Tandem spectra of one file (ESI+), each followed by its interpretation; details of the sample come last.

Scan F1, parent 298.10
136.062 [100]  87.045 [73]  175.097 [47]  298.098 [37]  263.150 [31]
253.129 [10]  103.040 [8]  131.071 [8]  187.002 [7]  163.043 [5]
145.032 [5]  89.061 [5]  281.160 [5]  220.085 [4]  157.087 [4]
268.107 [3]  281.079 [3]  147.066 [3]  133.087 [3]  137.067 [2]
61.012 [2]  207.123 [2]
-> Low-mass fragments fit 131.071 C6H11O3+, 103.040 C4H7O3+, 87.045 C4H7O2+. Formula: undetermined. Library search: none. RT 2.6 min.

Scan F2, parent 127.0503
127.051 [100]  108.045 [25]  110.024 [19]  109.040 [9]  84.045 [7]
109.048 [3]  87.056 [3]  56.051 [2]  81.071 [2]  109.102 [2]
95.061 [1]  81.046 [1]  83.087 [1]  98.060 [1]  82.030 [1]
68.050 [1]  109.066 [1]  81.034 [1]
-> Low-mass fragments fit 110.024 C5H4NO2+, 109.040 C5H5N2O+, 87.056 C3H7N2O+, 84.045 C4H6NO+. Possible markers: 84.045 (glutamate or glutamine fragment). Formula: undetermined. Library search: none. RT 2.6 min.

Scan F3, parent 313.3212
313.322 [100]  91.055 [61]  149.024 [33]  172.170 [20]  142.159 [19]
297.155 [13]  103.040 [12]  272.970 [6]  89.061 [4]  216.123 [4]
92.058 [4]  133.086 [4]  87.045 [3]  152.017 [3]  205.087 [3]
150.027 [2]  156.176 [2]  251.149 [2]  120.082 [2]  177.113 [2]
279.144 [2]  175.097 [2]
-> Low-mass fragments fit 142.159 C9H20N+, 103.040 C4H7O3+, 91.055 C7H7+, 89.061 C4H9O2+. Possible markers: 91.055 (benzyl or tropylium). Formula: undetermined. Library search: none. RT 2.6 min.

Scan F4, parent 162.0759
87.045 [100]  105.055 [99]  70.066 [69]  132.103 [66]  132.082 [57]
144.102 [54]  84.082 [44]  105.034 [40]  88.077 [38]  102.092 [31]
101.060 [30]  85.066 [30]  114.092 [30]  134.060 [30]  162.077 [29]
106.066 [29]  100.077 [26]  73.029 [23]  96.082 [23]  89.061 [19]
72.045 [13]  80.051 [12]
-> Low-mass fragments fit 114.092 C6H12NO+, 105.055 C4H9O3+, 102.092 C5H12NO+, 101.060 C5H9O2+, 100.077 C5H10NO+, 96.082 C6H10N+, 88.077 C4H10NO+, 87.045 C4H7O2+, 85.066 C5H9O+, 84.082 C5H10N+, 73.029 C3H5O2+, 72.045 C3H6NO+. Possible markers: 84.082 (lysine or pipecolate immonium). Formula: undetermined. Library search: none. RT 2.6 min.

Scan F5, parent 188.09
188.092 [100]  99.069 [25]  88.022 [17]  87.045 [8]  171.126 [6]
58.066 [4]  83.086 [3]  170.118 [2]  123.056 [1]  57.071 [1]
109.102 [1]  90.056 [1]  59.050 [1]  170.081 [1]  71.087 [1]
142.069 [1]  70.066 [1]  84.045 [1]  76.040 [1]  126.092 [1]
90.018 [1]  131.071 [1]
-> Formula: undetermined. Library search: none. RT 2.6 min.

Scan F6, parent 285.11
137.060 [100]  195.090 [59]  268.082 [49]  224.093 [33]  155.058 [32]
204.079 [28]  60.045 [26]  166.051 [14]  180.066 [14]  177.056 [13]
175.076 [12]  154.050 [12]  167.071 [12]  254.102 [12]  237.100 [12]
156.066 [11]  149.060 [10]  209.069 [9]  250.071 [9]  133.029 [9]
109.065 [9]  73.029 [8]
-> Low-mass fragments fit 156.066 C7H10NO3+, 154.050 C7H8NO3+, 109.065 C7H9O+, 73.029 C3H5O2+. Formula: undetermined. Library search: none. RT 2.6 min.

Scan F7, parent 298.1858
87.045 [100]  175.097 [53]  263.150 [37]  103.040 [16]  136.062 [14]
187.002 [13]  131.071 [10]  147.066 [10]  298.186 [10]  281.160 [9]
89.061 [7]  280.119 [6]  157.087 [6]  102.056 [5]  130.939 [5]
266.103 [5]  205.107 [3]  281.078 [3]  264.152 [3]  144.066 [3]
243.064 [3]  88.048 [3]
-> Low-mass fragments fit 136.062 C5H6N5+, 102.056 C4H8NO2+, 89.061 C4H9O2+, 87.045 C4H7O2+. Formula: undetermined. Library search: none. RT 2.7 min.

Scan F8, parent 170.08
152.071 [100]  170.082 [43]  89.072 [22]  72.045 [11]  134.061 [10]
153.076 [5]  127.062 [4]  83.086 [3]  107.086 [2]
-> Low-mass fragments fit 152.071 C8H10NO2+, 89.072 C3H9N2O+, 72.045 C3H6NO+. Formula: undetermined. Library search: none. RT 2.7 min.

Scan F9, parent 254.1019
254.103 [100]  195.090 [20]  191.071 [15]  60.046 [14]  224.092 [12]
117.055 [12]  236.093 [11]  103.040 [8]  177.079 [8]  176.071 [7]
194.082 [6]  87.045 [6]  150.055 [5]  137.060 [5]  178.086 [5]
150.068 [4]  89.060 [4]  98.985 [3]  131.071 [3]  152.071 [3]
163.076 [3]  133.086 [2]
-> Low-mass fragments fit 152.071 C8H10NO2+, 133.086 C6H13O3+, 131.071 C6H11O3+, 117.055 C5H9O3+, 103.040 C4H7O3+, 89.060 C4H9O2+, 87.045 C4H7O2+. Possible markers: 89.060 (polyethylene glycol unit). Formula: undetermined. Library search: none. RT 2.7 min.

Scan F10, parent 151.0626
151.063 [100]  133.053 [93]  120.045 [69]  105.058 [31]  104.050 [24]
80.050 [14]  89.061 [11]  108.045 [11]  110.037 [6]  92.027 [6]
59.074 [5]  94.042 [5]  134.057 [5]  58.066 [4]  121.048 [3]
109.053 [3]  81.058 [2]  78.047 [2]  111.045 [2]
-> Low-mass fragments fit 108.045 C6H6NO+, 104.050 C7H6N+, 89.061 C4H9O2+, 80.050 C5H6N+. Formula: undetermined. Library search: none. RT 2.7 min.

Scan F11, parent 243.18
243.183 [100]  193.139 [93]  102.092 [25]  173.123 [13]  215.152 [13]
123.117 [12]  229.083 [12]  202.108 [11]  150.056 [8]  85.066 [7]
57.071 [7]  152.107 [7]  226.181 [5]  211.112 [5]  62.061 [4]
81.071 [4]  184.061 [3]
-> Low-mass fragments fit 123.117 C9H15+, 102.092 C5H12NO+, 85.066 C5H9O+. Formula: undetermined. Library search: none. RT 2.7 min.

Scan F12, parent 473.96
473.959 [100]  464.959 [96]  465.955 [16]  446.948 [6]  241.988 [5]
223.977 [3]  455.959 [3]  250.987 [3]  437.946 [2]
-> Likely inorganic or metal-containing ion. Confidence 0.80. RT 2.7 min.

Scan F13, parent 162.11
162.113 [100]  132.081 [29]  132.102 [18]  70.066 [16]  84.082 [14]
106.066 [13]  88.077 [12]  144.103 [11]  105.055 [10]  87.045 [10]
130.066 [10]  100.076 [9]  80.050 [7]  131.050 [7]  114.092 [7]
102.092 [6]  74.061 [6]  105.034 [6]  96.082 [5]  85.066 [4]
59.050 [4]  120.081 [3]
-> Formula: undetermined. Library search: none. RT 2.7 min.

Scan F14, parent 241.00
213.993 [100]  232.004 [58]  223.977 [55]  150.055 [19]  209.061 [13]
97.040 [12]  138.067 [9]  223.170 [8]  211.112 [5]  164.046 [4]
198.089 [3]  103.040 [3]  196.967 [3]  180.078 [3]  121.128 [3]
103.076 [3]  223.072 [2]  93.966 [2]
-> Low-mass fragments fit 97.040 C4H5N2O+. Formula: undetermined. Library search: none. RT 2.7 min.

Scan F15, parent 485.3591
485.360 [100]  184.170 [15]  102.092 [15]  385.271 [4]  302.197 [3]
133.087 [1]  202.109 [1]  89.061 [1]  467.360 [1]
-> Low-mass fragments fit 133.087 C6H13O3+, 102.092 C5H12NO+, 89.061 C4H9O2+. Formula: undetermined. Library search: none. RT 2.7 min.

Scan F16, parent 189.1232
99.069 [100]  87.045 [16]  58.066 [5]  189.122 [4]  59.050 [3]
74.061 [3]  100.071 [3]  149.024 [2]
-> Low-mass fragments fit 87.045 C4H7O2+. Formula: undetermined. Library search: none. RT 2.8 min.

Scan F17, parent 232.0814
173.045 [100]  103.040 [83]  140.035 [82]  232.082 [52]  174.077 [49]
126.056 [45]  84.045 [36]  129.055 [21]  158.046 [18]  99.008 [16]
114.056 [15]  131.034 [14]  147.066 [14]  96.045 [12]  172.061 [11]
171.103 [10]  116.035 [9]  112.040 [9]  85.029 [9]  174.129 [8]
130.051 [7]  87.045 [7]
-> Low-mass fragments fit 140.035 C6H6NO3+, 130.051 C5H8NO3+, 129.055 C6H9O3+, 126.056 C6H8NO2+, 116.035 C4H6NO3+, 114.056 C5H8NO2+, 112.040 C5H6NO2+, 103.040 C4H7O3+, 99.008 C4H3O3+, 96.045 C5H6NO+, 87.045 C4H7O2+, 85.029 C4H5O2+, 84.045 C4H6NO+. Possible markers: 84.045 (glutamate or glutamine fragment). Formula: undetermined. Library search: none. RT 2.8 min.

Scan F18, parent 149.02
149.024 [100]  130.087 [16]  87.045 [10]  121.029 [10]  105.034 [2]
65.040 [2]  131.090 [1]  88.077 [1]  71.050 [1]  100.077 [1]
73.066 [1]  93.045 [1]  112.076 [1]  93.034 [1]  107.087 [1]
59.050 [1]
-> Low-mass fragments fit 65.040 C5H5+. Formula: undetermined. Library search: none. RT 2.8 min.

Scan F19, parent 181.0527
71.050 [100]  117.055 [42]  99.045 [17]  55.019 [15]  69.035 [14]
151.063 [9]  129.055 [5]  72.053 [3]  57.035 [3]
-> Low-mass fragments fit 117.055 C5H9O3+, 71.050 C4H7O+. Formula: undetermined. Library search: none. RT 2.8 min.

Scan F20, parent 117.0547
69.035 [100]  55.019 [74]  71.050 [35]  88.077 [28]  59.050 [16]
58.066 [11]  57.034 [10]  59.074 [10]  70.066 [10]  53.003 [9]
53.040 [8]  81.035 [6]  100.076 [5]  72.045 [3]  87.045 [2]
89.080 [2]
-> Low-mass fragments fit 71.050 C4H7O+, 69.035 C4H5O+. Formula: undetermined. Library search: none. RT 2.8 min.

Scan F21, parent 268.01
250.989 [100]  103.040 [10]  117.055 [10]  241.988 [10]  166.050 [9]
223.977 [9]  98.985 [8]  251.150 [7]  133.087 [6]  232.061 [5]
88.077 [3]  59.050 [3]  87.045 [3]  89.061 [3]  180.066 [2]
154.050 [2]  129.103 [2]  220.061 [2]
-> Likely inorganic or metal-containing ion. A better scan would help confirm this. Confidence 0.78. RT 2.8 min.

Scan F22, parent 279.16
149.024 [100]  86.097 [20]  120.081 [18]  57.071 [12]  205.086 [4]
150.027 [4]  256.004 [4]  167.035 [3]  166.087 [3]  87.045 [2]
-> Low-mass fragments fit 120.081 C8H10N+, 86.097 C5H12N+. Possible markers: 120.081 (phenylalanine immonium), 86.097 (leucine or isoleucine immonium). Formula: undetermined. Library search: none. RT 2.8 min.

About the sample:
Organism: Avena barbata
Acquired on: Q Exactive
Preparation in this study: Root exudates extracted with methanol; LC-MS/MS on Q Exactive in positive ionization mode.
Time: 12 weeks
Extract: methanol
Method: positive mode, MS/MS, Q Exactive
Material: root exudate
Setting: hydroponic culture
Study: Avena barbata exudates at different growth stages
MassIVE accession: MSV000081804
